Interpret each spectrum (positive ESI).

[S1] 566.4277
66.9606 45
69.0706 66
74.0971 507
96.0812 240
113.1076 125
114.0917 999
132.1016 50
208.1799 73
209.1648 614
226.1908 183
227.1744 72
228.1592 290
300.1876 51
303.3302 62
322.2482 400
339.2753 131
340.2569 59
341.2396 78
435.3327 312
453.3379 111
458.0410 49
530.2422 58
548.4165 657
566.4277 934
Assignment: [M+H]+ of C30H55N5O5; best candidate, uncertain: O=C1CCCCCNC(=O)CCCCCNC(=O)CCCCCNC(=O)CCCCCNC(=O)CCCCCN1. RT 4.3 min.
Peak formulas, by exact mass: 69.0706 C5H9+; 74.0971 C4H12N+; 96.0812 C6H10N+; 113.1076 C6H13N2+; 114.0917 C6H12NO+; 132.1016 C6H14NO2+; 209.1648 C12H21N2O+; 228.1592 C12H22NO3+; 339.2753 C18H35N4O2+; 340.2569 C13H34N5O5+; 566.4277 C30H56N5O5+ precursor
Chance of each structure for C30H55N5O5 [M+H]+: 57% O=C1CCCCCNC(=O)CCCCCNC(=O)CCCCCNC(=O)CCCCCNC(=O)CCCCCN1; 43% not listed

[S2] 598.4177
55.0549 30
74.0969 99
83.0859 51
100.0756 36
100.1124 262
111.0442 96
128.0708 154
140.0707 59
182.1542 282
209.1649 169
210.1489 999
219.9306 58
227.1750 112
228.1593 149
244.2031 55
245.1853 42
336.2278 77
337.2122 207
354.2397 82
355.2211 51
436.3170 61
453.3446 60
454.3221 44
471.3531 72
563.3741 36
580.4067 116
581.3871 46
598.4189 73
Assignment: Ion C30H56N5O7+, likely [M+H]+ of C30H55N5O7; structure open. RT 4.4 min.
Peak formulas, by exact mass: 74.0969 C4H12N+; 83.0859 C6H11+; 100.1124 C6H14N+; 111.0442 C6H7O2+; 128.0708 C6H10NO2+; 140.0707 C7H10NO2+; 182.1542 C11H20NO+; 209.1649 C12H21N2O+; 210.1489 C12H20NO2+; 228.1593 C12H22NO3+; 244.2031 C12H26N3O2+; 337.2122 C18H29N2O4+; 354.2397 C18H32N3O4+; 436.3170 C24H42N3O4+; 453.3446 C24H45N4O4+; 580.4067 C30H54N5O6+ loss of H2O; 598.4189 C30H56N5O7+ precursor

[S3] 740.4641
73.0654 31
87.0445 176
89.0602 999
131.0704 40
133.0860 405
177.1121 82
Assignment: [M+NH4]+ of C32H66O17, probably HO-PEG16-OH, OCCOCCOCCOCCOCCOCCOCCOCCOCCOCCOCCOCCOCCOCCOCCOCCO. Likely class: Organooxygen compounds. RT 4.3 min.
Peak formulas, by exact mass: 87.0445 C4H7O2+; 89.0602 C4H9O2+ from *CCOCCO; 133.0860 C6H13O3+ from *CCOCCOCCO; 177.1121 C8H17O4+ from *CCOCCOCCOCCO
Chance of each structure for C32H66O17 [M+NH4]+: 84% HO-PEG16-OH, OCCOCCOCCOCCOCCOCCOCCOCCOCCOCCOCCOCCOCCOCCOCCOCCO; 16% not listed

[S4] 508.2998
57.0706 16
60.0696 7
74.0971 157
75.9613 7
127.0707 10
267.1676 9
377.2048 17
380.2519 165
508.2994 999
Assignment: Ion C24H43N3NaO7+, likely [M+Na]+ of C24H43N3O7; structure open. Likely class: Carboxylic acids and derivatives. Another ion of the same compound would help confirm this. RT 4.4 min.
Peak formulas, by exact mass: 57.0706 C4H9+; 74.0971 C4H12N+; 267.1676 C12H24N2NaO3+; 377.2048 C18H30N2NaO5+; 380.2519 C18H35N3NaO4+; 508.2994 C24H43N3NaO7+ precursor

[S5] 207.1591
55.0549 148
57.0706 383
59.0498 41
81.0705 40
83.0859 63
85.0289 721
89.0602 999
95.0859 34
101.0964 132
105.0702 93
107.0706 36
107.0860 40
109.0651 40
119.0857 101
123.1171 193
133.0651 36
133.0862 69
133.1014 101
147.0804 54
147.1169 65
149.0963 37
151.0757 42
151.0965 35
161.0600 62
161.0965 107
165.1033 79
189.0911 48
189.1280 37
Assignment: [M+H]+ of C10H22O4; probably Triethylene glycol monobutyl ether, CCCCOCCOCCOCCO or a near isomer. RT 4.4 min.
Peak formulas, by exact mass: 55.0549 C4H7+; 57.0706 C4H9+; 59.0498 C3H7O+; 81.0705 C6H9+; 83.0859 C6H11+; 85.0289 C4H5O2+; 89.0602 C4H9O2+; 101.0964 C6H13O+; 105.0702 C8H9+; 107.0860 C8H11+; 119.0857 C9H11+ loss of CH12O4; 123.1171 C9H15+ loss of CH8O4; 133.0862 C6H13O3+ loss of C4H10O
Chance of each structure for C10H22O4 [M+H]+: 49% Triethylene glycol monobutyl ether, CCCCOCCOCCOCCO; 51% not listed

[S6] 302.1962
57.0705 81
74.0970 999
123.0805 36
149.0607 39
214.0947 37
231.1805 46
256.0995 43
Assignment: Tentative composition C15H28NO5+. RT 4.4 min.
Peak formulas, by exact mass: 57.0705 C4H9+; 74.0970 C4H12N+

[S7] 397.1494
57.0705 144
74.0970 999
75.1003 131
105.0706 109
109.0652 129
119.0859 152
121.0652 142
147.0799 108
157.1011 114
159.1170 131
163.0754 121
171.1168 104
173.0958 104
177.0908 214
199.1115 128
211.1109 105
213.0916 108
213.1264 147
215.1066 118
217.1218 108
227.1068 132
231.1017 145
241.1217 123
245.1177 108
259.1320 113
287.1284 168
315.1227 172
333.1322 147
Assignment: Ion C19H25O9+, likely [M+H]+ of C19H24O9; structure open. RT 4.4 min.
Peak formulas, by exact mass: 57.0705 C4H9+; 105.0706 C8H9+; 109.0652 C7H9O+; 119.0859 C9H11+; 121.0652 C8H9O+; 147.0799 C10H11O+; 157.1011 C12H13+; 159.1170 C12H15+; 163.0754 C10H11O2+; 171.1168 C13H15+; 173.0958 C12H13O+; 177.0908 C11H13O2+; 199.1115 C14H15O+; 213.0916 C14H13O2+; 215.1066 C14H15O2+; 217.1218 C14H17O2+; 227.1068 C15H15O2+; 231.1017 C14H15O3+; 245.1177 C15H17O3+; 287.1284 C17H19O4+; 315.1227 C18H19O5+ loss of CH6O4

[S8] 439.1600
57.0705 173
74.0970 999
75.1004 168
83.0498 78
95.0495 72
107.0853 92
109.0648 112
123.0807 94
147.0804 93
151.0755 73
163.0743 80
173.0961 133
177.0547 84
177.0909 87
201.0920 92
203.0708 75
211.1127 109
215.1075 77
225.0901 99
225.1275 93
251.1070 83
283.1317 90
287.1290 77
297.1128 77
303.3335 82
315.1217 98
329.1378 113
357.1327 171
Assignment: Tentative composition C21H27O10+. A better scan would help confirm this. Much of the strong signal is not assigned to this ion. RT 4.3 min.

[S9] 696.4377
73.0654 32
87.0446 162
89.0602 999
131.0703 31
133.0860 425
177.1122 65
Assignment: [M+NH4]+ of C30H62O16, probably HO-PEG15-OH, OCCOCCOCCOCCOCCOCCOCCOCCOCCOCCOCCOCCOCCOCCOCCO. RT 4.2 min.
Peak formulas, by exact mass: 87.0446 C4H7O2+; 89.0602 C4H9O2+ from *CCOCCO; 133.0860 C6H13O3+ from *CCOCCOCCO; 177.1122 C8H17O4+ from *CCOCCOCCOCCO
Chance of each structure for C30H62O16 [M+NH4]+: 89% HO-PEG15-OH, OCCOCCOCCOCCOCCOCCOCCOCCOCCOCCOCCOCCOCCOCCOCCO; 11% not listed

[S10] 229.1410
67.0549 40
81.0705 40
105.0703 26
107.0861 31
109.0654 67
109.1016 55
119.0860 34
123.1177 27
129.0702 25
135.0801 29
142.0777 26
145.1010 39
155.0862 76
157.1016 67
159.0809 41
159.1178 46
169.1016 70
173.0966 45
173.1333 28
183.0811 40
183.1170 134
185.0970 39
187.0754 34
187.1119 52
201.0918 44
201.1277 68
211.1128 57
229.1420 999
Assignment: The ion is C10H22NaO4+. Another ion of the same compound would help confirm this. RT 4.4 min.

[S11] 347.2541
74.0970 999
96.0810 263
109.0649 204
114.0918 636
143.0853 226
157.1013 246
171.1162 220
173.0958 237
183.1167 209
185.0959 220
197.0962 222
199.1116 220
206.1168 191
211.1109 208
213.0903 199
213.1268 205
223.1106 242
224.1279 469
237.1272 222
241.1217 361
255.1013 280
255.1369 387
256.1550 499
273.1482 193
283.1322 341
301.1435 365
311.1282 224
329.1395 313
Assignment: Ion C17H35N2O5+, likely [M+NH4]+ of C17H31NO5; structure open. RT 4.2 min.

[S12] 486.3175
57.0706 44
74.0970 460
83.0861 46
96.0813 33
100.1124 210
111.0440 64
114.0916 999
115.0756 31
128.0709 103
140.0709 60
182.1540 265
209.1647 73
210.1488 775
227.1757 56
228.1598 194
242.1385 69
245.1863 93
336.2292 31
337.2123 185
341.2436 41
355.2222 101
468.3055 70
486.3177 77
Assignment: [M+H]+ of C24H43N3O7; a weak lead is O=C(O)CCCCCNC(=O)CCCCCNC(=O)CCCCCNC(=O)CCCCC(=O)O or something close to it. Likely class: Carboxylic acids and derivatives. RT 4.4 min.
Peak formulas, by exact mass: 57.0706 C4H9+; 74.0970 C4H12N+; 83.0861 C6H11+; 100.1124 C6H14N+; 111.0440 C6H7O2+; 114.0916 C6H12NO+; 128.0709 C6H10NO2+; 140.0709 C7H10NO2+; 182.1540 C11H20NO+; 209.1647 C12H21N2O+; 210.1488 C12H20NO2+; 227.1757 C12H23N2O2+; 228.1598 C12H22NO3+; 242.1385 C12H20NO4+; 245.1863 C12H25N2O3+; 337.2123 C18H29N2O4+; 341.2436 C18H33N2O4+; 486.3177 C24H44N3O7+ precursor
Chance of each structure for C24H43N3O7 [M+H]+: 18% O=C(O)CCCCCNC(=O)CCCCCNC(=O)CCCCCNC(=O)CCCCC(=O)O; 82% not listed

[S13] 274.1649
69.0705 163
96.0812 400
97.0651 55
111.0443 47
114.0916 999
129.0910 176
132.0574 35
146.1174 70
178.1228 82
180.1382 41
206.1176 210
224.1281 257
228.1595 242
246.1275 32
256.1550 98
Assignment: [M+H]+ of C13H23NO5; best candidate, uncertain: 6-[(6-methoxy-6-oxohexyl)amino]-6-oxohexanoic acid, COC(=O)CCCCCNC(=O)CCCCC(=O)O. Likely class: Fatty Acyls. RT 4.2 min.
Peak formulas, by exact mass: 69.0705 C5H9+; 96.0812 C6H10N+; 97.0651 C6H9O+; 111.0443 C6H7O2+; 114.0916 C6H12NO+; 129.0910 C7H13O2+; 146.1174 C7H16NO2+; 178.1228 C11H16NO+ loss of C2H8O4; 180.1382 C11H18NO+ loss of C2H6O4; 206.1176 C12H16NO2+ loss of CH8O3; 224.1281 C12H18NO3+ loss of CH6O2; 228.1595 C12H22NO3+ loss of CH2O2; 256.1550 C13H22NO4+ loss of H2O
Chance of each structure for C13H23NO5 [M+H]+: 66% 6-[(6-methoxy-6-oxohexyl)amino]-6-oxohexanoic acid, COC(=O)CCCCCNC(=O)CCCCC(=O)O; 34% not listed

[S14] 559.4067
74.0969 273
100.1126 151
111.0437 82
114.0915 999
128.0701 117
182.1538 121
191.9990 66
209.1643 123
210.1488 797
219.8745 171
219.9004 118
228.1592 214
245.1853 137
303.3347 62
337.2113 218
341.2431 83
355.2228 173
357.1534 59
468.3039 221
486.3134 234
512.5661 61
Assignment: Ion C28H55N4O7+, likely [M+NH4]+ of C28H51N3O7; structure open. RT 4.4 min.
Peak formulas, by exact mass: 74.0969 C4H12N+; 100.1126 C6H14N+; 111.0437 C6H7O2+; 114.0915 C6H12NO+; 128.0701 C6H10NO2+; 182.1538 C11H20NO+; 210.1488 C12H20NO2+; 228.1592 C12H22NO3+; 355.2228 C18H31N2O5+

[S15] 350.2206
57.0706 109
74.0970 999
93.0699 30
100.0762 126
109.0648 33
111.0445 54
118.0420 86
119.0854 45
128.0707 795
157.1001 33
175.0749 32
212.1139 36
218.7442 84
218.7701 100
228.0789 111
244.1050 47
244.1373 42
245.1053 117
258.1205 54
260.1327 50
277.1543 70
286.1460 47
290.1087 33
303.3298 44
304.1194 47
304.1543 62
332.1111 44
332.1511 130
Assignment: Fragments with one fitting formula: 128.0707 C6H10NO2+, 111.0445 C6H7O2+, 100.0762 C5H10NO+, 74.0970 C4H12N+. Formula: undetermined. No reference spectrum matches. RT 4.3 min.

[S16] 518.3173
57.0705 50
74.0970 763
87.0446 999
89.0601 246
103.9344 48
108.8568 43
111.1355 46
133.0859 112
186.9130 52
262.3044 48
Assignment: The ion is C22H48NO12+. Likely class: Carboxylic acids and derivatives. A better scan would help confirm this. RT 4.2 min.
Peak formulas, by exact mass: 57.0705 C4H9+; 87.0446 C4H7O2+; 89.0601 C4H9O2+; 133.0859 C6H13O3+

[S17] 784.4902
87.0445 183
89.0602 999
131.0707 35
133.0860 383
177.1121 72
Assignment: [M+NH4]+ of C34H70O18, probably HO-PEG17-OH, OCCOCCOCCOCCOCCOCCOCCOCCOCCOCCOCCOCCOCCOCCOCCOCCOCCO. Likely class: Organooxygen compounds. RT 4.4 min.
Peak formulas, by exact mass: 87.0445 C4H7O2+; 89.0602 C4H9O2+ from *CCOCCO; 133.0860 C6H13O3+ from *CCOCCOCCO; 177.1121 C8H17O4+ from *CCOCCOCCOCCO
Chance of each structure for C34H70O18 [M+NH4]+: 87% HO-PEG17-OH, OCCOCCOCCOCCOCCOCCOCCOCCOCCOCCOCCOCCOCCOCCOCCOCCOCCO; 13% not listed

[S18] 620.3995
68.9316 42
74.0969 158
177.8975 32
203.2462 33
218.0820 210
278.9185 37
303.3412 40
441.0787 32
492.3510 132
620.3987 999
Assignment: Ion C30H55N5NaO7+, likely [M+Na]+ of C30H55N5O7; structure open. Another ion of the same compound would help confirm this. RT 4.4 min.
Peak formulas, by exact mass: 74.0969 C4H12N+; 218.0820 C12H12NO3+; 620.3987 C30H55N5NaO7+ precursor

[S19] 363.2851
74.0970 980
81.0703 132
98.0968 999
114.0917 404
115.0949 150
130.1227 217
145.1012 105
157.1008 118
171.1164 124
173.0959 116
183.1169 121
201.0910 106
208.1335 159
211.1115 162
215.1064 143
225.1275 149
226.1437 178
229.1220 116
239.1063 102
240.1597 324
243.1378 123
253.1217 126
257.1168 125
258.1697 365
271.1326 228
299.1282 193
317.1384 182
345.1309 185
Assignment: Fragments with one fitting formula: 145.1012 C11H13+, 130.1227 C7H16NO+, 114.0917 C6H12NO+, 98.0968 C6H12N+, 81.0703 C6H9+, 74.0970 C4H12N+. Formula candidates: C18H39N2O5+ 0.19. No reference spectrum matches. RT 4.4 min.

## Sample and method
Source given for the study: environmental samples
Mass spectrometer: Q Exactive
Preparation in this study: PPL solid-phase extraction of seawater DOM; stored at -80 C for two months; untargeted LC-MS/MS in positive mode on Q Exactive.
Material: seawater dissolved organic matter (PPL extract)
Setting: shipboard incubation experiment
Method: LC-MS/MS positive mode, Q Exactive
Study: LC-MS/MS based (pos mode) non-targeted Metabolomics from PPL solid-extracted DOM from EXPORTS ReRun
